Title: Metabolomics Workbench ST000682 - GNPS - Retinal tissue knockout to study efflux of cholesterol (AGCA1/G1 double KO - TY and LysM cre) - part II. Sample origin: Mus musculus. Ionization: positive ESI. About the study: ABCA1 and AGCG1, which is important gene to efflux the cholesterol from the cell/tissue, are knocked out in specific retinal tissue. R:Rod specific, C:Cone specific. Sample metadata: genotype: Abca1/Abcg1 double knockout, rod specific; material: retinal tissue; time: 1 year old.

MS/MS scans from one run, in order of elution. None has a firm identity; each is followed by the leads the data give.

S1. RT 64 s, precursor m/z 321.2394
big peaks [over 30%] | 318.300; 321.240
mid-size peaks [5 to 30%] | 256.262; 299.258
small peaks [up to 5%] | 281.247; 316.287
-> Composition C18H34NaO3+; not identified further. Another ion of the same compound would help confirm this. Much of the strong signal is not assigned to this ion.

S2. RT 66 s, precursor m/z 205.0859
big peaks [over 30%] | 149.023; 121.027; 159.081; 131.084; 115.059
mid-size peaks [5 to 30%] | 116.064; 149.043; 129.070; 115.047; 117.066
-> Composition C12H13O3+; not identified further.

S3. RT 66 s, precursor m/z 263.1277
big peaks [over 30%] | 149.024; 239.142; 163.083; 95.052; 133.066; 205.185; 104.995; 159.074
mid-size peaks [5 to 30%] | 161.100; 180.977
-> Ion formula probably C15H19O4+. Much of the strong signal is not assigned to this ion.

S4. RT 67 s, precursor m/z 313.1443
big peaks [over 30%] | 149.023 [C8H5O3+]; 301.142; 91.055 [C7H7+]
mid-size peaks [5 to 30%] | 205.085; 313.144 [C19H21O4+ (precursor)]
-> Likely Benzyl butyl phthalate, CCCCOC(=O)c1ccccc1C(=O)OCc1ccccc1 or a close isomer (C19H20O4, [M+H]+). Estimated probability 0.84.
Candidates for C19H20O4 [M+H]+, with the chance of each: Benzyl butyl phthalate, CCCCOC(=O)c1ccccc1C(=O)OCc1ccccc1: 21% | none of these: 79%

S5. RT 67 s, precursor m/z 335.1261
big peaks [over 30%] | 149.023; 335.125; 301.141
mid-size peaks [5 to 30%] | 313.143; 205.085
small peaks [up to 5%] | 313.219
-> Composition C19H20NaO4+; not identified further. Another ion of the same compound would help confirm this.

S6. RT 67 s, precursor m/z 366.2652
big peaks [over 30%] | 88.113 [C5H14N+]; 335.126
mid-size peaks [5 to 30%] | 301.141; 149.023 [C8H5O3+]; 313.145; 205.087; 366.262 [C21H36NO4+ (precursor)]
small peaks [up to 5%] | 335.217
-> Ion formula probably C21H36NO4+. This scan alone may not settle the call. Estimated probability 0.77.

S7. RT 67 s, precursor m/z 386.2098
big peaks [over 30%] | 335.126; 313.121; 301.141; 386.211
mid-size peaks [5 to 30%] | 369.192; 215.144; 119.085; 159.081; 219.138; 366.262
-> Low-mass fragments fit 119.085 C9H11+. Formula: undetermined. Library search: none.

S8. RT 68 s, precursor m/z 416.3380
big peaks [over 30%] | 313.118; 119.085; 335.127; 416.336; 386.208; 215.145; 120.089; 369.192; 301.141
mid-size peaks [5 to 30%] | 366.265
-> Low-mass fragments fit 119.085 C9H11+. Formula: undetermined. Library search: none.

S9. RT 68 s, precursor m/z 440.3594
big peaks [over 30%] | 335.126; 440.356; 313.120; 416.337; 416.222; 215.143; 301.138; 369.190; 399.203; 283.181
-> Formula: undetermined. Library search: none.

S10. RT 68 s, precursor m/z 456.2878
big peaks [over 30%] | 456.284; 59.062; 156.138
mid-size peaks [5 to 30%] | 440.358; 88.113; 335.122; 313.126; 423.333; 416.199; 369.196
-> Formula: undetermined. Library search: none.

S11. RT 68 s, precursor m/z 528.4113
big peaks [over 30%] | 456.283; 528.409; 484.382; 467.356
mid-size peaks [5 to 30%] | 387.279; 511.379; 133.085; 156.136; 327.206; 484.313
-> Ion formula probably C26H58NO9+. The call may need more than this one scan.

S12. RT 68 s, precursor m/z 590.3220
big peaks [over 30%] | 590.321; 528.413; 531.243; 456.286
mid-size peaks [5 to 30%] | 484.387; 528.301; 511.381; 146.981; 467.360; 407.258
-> Ion formula probably C30H50NNaO7P+.

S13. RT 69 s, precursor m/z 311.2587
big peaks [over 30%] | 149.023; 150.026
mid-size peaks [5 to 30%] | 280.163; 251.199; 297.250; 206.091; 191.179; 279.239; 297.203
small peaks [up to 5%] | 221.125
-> Ion formula probably C19H35O3+.

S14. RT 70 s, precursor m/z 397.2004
big peaks [over 30%] | 397.202 [C24H29O5+ (precursor)]; 135.081 [C9H11O+]
mid-size peaks [5 to 30%] | 207.102 [C12H15O3+]; 263.129 [C15H19O4+]; 119.086 [C9H11+]; 133.065 [C9H9O+]; 107.086 [C8H11+]; 199.110; 149.095; 379.305
-> Ion formula probably C24H29O5+. Estimated probability 0.58.
Candidates for C24H30O6 [M+H-H2O]+, with the chance of each: Dimethyldibenzylidene sorbitol, Cc1ccc(C2OC3COC(c4ccc(C)c(C)c4)OC3C(C(O)CO)O2)cc1C: 10% | Cc1cc(C)cc(C2OC3COC(c4cc(C)cc(C)c4)OC3C(C(O)CO)O2)c1: 3% | none of these: 87%

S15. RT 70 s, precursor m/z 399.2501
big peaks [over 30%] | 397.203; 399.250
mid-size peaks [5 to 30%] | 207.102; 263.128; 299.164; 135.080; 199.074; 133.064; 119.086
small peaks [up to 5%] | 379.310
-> Ion formula probably C18H40O7P+. This scan alone may not settle the call.

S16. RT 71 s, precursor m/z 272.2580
big peaks [over 30%] | 272.260 [C16H34NO2+ (precursor)]; 212.239 [C14H30N+ loss of C2H4O2]
mid-size peaks [5 to 30%] | 87.044 [C4H7O2+]; 255.233 [C16H31O2+ loss of NH3]; 230.248 [C14H32NO+ loss of C2H2O]; 123.110; 149.130; 57.076
small peaks [up to 5%] | 117.065; 102.101
-> Ion C16H34NO2+, likely [M+H]+ of C16H33NO2; structure open. This scan alone may not settle the call. Estimated probability 0.75.

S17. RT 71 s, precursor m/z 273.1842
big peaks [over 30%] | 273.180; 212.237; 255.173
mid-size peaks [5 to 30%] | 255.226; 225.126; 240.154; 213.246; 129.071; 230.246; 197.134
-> Mass differences fit H2O to 255.173. Low-mass fragments fit 129.071 C10H9+. Formula: undetermined. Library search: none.

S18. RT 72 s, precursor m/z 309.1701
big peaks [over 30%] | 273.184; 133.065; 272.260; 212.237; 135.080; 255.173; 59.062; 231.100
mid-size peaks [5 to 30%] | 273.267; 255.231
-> Formula: undetermined. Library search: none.

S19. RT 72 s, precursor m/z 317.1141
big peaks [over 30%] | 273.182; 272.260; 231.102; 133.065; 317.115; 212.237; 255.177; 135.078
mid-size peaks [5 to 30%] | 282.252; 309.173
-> Ion formula probably C16H22KO4+. This scan alone may not settle the call. Much of the strong signal is not assigned to this ion.

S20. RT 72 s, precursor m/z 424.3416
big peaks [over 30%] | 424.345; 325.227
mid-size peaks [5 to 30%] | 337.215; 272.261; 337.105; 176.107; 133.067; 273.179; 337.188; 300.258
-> Formula: undetermined. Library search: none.

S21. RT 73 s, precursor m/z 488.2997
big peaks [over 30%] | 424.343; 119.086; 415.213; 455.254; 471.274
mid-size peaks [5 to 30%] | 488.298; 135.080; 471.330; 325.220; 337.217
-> Mass differences fit NH3 to 471.274. Low-mass fragments fit 119.086 C9H11+. Formula: undetermined. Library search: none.

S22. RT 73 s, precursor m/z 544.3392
big peaks [over 30%] | 385.275 [C25H37O3+]; 526.295; 544.341 [C28H51NO7P+ (precursor)]; 184.074 [C5H15NO4P+]
small peaks [up to 5%] | 424.349; 415.216; 508.287; 471.282; 455.257; 488.360
-> Likely the lipid LPC 20:4 (C28H50NO7P, [M+H]+). Estimated probability 0.72.

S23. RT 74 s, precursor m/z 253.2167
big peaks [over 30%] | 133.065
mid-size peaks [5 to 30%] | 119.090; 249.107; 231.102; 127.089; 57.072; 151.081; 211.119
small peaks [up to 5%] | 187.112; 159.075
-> Ion formula probably C16H29O2+.

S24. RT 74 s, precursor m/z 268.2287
big peaks [over 30%] | 251.201 [C16H27O2+ loss of NH3]; 191.180 [C14H23+ loss of C2H7NO2]; 133.065 [C9H9O+]; 249.111
mid-size peaks [5 to 30%] | 233.190 [C16H25O+ loss of H2O + NH3]; 143.153; 253.164; 126.091; 253.120; 121.104
-> Ion formula probably C16H30NO2+. Estimated probability 0.84.
Candidates for C16H26O2 [M+NH4]+, with the chance of each: Sclareolide, CC1(C)CCCC2(C)C1CCC1(C)OC(=O)CC12: 30% | COC(=O)C1C(C)=CCC2C(C)(C)CCCC12C: 7% | none of these: 63%

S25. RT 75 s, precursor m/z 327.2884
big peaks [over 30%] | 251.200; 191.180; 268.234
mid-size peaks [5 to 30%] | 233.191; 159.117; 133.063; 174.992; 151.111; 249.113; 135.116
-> Formula: undetermined. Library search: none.

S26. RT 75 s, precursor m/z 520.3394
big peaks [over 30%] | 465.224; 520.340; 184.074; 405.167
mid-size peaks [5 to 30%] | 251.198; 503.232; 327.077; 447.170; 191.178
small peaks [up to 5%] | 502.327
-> Ion formula probably C26H51NO7P+.

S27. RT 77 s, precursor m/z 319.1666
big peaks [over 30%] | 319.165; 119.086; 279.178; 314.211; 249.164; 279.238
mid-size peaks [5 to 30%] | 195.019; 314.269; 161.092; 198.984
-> Low-mass fragments fit 161.092 C6H13N2O3+, 119.086 C9H11+. Formula: undetermined. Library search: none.

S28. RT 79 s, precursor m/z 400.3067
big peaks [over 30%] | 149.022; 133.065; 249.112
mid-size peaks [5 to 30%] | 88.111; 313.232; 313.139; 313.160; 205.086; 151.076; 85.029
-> Ion formula probably C22H42NO5+. Much of the strong signal is not assigned to this ion.

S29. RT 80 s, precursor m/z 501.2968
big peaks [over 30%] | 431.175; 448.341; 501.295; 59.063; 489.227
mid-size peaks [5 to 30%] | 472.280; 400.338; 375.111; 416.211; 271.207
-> Composition C24H47NaO7P+; not identified further. Another ion of the same compound would help confirm this. Much of the strong signal is not assigned to this ion.

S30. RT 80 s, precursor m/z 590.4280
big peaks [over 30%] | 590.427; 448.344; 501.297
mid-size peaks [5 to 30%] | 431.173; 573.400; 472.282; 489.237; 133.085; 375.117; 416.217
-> Ion formula probably C31H60NO9+. This scan alone may not settle the call.
